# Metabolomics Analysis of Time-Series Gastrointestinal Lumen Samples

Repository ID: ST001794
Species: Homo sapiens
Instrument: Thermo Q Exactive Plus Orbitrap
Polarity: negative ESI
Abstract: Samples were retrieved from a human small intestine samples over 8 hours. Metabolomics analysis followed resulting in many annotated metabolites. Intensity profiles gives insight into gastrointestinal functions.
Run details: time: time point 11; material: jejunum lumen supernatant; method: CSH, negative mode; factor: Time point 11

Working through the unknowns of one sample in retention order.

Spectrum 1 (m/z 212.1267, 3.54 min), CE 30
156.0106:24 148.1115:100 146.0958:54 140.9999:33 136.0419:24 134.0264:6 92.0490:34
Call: No formula scored well. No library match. The spectrum may be mixed.

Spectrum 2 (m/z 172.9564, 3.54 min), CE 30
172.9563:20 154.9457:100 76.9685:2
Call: Tentative composition C7H3Cl2O-. Possibly formed in the source. Confidence 0.83.

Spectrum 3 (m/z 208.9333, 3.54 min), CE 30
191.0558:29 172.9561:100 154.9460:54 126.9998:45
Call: Tentative composition C7H4Cl3O-. This scan alone may not settle the call.

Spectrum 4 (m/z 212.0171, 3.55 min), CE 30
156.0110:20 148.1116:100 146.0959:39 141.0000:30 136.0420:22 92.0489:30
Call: No formula scored well. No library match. The spectrum may be mixed.

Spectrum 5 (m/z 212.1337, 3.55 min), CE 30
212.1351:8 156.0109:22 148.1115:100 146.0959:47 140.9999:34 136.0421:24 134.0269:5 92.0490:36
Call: No formula scored well. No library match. The spectrum may be mixed.

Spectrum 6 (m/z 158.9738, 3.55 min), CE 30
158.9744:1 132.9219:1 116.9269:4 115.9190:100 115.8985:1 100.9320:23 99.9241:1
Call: Reads as inorganic or metal-containing ion. Confidence 0.80.

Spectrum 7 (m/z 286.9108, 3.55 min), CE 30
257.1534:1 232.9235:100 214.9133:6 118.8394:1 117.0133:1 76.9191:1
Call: Reads as inorganic or metal-containing ion. Confidence 0.65.

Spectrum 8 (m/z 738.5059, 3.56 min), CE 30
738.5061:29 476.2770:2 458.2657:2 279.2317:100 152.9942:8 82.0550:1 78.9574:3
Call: Ion C41H73NO8P-, likely [M-H]- of C41H74NO8P; structure open. Confidence 1.00.
Ranked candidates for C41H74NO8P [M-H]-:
LNAPE 18:2/N-18:2, CCCCCC=CCC=CCCCCCCCC(=O)NCCOP(=O)(O)OCC(O)COC(=O)CCCCCCCC=CCC=CCCCCC (0.30)
other (0.70)
Fragment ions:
152.9942 C3H6O5P-
279.2317 C18H31O2-
738.5061 C41H73NO8P- (precursor)

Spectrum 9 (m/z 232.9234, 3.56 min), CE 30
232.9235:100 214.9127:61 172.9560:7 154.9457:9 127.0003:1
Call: Reads as inorganic or metal-containing ion. Confidence 0.80.

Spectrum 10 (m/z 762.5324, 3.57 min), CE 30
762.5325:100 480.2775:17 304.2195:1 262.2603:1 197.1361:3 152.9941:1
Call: Tentatively CCCCCCCCC=CCCCCCCCC(=O)OC1CCC2(C)C(CCC3C2CC(O)C2(C)C(C(C)CCC(=O)NCCS(=O)(=O)O)CCC32)C1 or a related isomer (C44H77NO7S, [M-H]-). Confidence 0.55.
Ranked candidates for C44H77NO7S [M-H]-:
CCCCCCCCC=CCCCCCCCC(=O)OC1CCC2(C)C(CCC3C2CC(O)C2(C)C(C(C)CCC(=O)NCCS(=O)(=O)O)CCC32)C1 (0.55)
other (0.45)
Fragment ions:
197.1361 C12H21S-
480.2775 C26H42NO5S-
762.5325 C44H76NO7S- (precursor)

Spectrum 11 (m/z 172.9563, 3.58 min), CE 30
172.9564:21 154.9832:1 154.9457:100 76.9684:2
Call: Tentative composition C7H3Cl2O-. Possibly formed in the source. Confidence 0.83.

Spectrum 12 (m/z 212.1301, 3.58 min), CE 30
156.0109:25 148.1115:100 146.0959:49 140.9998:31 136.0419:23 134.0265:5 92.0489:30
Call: No formula scored well. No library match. The spectrum may be mixed.

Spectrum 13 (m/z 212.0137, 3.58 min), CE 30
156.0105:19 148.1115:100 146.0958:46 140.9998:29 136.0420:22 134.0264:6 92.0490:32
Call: No formula scored well. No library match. The spectrum may be mixed.

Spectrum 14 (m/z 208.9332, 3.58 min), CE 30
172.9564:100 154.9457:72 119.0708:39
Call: Tentative composition C7H4Cl3O-. This scan alone may not settle the call.

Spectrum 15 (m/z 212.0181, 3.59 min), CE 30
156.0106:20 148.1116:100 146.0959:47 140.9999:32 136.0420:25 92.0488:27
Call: No formula scored well. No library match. The spectrum may be mixed.

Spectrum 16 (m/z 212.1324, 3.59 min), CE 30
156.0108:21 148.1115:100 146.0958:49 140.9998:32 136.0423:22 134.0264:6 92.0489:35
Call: No formula scored well. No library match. The spectrum may be mixed.

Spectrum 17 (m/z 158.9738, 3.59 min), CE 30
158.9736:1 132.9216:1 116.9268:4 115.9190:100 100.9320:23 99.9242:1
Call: Reads as inorganic or metal-containing ion. Confidence 0.80.

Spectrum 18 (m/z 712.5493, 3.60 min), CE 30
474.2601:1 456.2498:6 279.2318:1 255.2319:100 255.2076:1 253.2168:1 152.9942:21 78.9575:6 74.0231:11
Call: Ion C44H74NO6-, likely [M-H]- of C44H75NO6; structure open. Class: Steroids and steroid derivatives. This scan alone may not settle the call. Confidence 0.76. The spectrum may be mixed.
Fragment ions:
74.0231 C2H4NO2-
255.2319 C16H31O2-

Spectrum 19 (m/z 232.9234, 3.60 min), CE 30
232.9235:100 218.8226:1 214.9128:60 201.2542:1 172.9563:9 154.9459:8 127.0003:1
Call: Reads as inorganic or metal-containing ion. Confidence 0.80.

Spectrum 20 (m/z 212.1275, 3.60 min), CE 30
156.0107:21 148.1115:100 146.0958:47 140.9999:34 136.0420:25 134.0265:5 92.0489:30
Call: Mass differences fit CH2O2 + H2O to 148.1115. No formula scored well. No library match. The spectrum may be mixed.

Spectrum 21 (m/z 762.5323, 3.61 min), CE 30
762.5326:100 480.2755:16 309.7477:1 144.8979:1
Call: Ion C44H76NO7S-, likely [M-H]- of C44H77NO7S; structure open. Confidence 0.81.
Ranked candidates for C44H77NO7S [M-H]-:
CCCCCCCCC=CCCCCCCCC(=O)OC1CCC2(C)C(CCC3C2CC(O)C2(C)C(C(C)CCC(=O)NCCS(=O)(=O)O)CCC32)C1 (0.47)
other (0.53)
Fragment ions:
480.2755 C26H42NO5S-
762.5326 C44H76NO7S- (precursor)

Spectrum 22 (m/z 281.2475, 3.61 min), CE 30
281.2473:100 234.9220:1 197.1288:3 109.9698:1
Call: Ion formula C18H33O2-; adduct and structure open. Possibly formed in the source.
